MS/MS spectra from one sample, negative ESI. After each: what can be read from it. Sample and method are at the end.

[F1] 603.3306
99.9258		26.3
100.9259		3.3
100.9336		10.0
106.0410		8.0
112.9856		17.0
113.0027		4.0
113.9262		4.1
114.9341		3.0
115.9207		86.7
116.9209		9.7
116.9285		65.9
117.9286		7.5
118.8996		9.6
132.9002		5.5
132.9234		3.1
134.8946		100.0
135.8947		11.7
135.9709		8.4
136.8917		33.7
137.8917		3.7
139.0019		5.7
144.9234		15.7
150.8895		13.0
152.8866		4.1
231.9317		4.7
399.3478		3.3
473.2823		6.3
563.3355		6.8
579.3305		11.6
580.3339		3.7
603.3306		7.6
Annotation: Ion formula C30H52O10P-; adduct and structure open. A better scan would help confirm this. Some main peaks are unassigned, so the spectrum may be mixed.

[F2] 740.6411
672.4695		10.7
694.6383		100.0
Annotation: Ion formula C44H86NO7-; adduct and structure open. A better scan would help confirm this.

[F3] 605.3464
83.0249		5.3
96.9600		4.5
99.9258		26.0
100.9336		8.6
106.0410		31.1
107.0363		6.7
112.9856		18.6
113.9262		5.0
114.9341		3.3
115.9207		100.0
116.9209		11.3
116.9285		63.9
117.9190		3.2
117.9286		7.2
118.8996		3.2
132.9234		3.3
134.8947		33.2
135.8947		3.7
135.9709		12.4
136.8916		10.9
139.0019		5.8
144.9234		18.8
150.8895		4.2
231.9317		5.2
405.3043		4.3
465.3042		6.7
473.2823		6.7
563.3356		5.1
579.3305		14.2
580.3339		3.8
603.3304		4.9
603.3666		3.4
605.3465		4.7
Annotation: Ion formula probably C30H54O10P-. This ion alone may not settle the call. Some main peaks are unassigned, so the spectrum may be mixed.

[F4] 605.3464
78.9590		32.3 O3P-
171.1029		42.8 C9H15O3-
605.3472		100.0 precursor
Annotation: Ion formula probably C30H54O10P-. This ion alone may not settle the call. Estimated probability 0.74.

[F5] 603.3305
78.9589		100.0 O3P-
152.9957		34.3 C3H6O5P-
279.2328		17.7 C18H31O2-
Annotation: Ion formula probably C30H52O10P-.

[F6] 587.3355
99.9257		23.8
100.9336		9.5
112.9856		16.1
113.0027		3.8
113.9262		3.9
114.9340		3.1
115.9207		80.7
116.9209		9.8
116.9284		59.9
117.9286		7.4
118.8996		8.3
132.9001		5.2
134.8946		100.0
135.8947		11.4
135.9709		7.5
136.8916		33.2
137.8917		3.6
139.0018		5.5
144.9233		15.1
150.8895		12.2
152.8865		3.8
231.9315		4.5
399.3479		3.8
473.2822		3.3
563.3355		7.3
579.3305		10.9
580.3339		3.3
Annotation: Ion formula probably C30H52O9P-. A better scan would help confirm this. Some main peaks are unassigned, so the spectrum may be mixed.

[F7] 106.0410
64.0190		12.2 C4H2N- (CH2N2 lost)
65.0142		11.8 C3HN2- (C2H3N lost)
106.0411		100.0 precursor
Annotation: C5H4N3-; most likely C5H5N3 as [M-H]-. No structure assigned. Estimated probability 0.98.
Ranked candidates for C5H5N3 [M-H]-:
- 2-(1-aminoethylidene)propanedinitrile, CC(N)=C(C#N)C#N 0.06
- CC(CC#N)=NC#N (in silico) 0.05
- something else 0.89

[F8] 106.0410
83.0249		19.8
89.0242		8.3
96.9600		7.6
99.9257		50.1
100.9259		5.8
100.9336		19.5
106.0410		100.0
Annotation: Ion formula C5H4N3-; adduct and structure open. A better scan would help confirm this.

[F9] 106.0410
64.0189		10.9 C4H2N- (CH2N2 lost)
65.0142		13.1 C3HN2- (C2H3N lost)
106.0411		100.0 precursor
Annotation: C5H4N3-; most likely C5H5N3 as [M-H]-. No structure assigned. Estimated probability 0.98.
Ranked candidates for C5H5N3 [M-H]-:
- 2-(1-aminoethylidene)propanedinitrile, CC(N)=C(C#N)C#N 0.06
- CC(CC#N)=NC#N (in silico) 0.05
- something else 0.89

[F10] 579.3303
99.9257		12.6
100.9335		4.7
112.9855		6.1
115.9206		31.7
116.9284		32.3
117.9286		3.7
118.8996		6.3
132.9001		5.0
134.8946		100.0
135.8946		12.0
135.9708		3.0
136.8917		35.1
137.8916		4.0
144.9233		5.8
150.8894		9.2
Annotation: Ion formula C28H52O10P-; adduct and structure open. A better scan would help confirm this. Some main peaks are unassigned, so the spectrum may be mixed.

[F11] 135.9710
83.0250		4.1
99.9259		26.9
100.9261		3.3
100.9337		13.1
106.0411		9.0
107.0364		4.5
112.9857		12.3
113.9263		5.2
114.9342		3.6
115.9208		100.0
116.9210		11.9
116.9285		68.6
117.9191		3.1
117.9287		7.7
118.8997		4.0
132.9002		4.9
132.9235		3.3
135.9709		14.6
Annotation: Reads as inorganic or metal-containing ion. Estimated probability 0.80.

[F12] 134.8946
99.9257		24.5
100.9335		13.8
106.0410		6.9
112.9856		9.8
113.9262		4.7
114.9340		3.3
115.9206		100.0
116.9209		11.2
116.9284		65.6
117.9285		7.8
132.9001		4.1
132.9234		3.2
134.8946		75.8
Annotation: Reads as inorganic or metal-containing ion. Estimated probability 0.80.

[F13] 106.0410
64.0190		11.0 C4H2N- (CH2N2 lost)
65.0142		11.9 C3HN2- (C2H3N lost)
106.0410		100.0 precursor
Annotation: C5H4N3-; most likely C5H5N3 as [M-H]-. No structure assigned. Estimated probability 0.98.
Ranked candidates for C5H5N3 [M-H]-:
- 2-(1-aminoethylidene)propanedinitrile, CC(N)=C(C#N)C#N 0.06
- CC(CC#N)=NC#N (in silico) 0.05
- something else 0.89

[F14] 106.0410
64.0190		11.5 C4H2N- (CH2N2 lost)
65.0142		11.7 C3HN2- (C2H3N lost)
106.0412		100.0 precursor
Annotation: C5H4N3-; most likely C5H5N3 as [M-H]-. No structure assigned. Estimated probability 0.98.
Ranked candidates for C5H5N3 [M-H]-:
- 2-(1-aminoethylidene)propanedinitrile, CC(N)=C(C#N)C#N 0.06
- CC(CC#N)=NC#N (in silico) 0.05
- something else 0.89

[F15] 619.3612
78.9589		100.0 O3P-
255.2333		29.5 C16H31O2-
619.3615		86.3 precursor
Annotation: A weak lead: PA 28:2;O2, C31H57O10P, [M-H]-. Estimated probability 0.66.
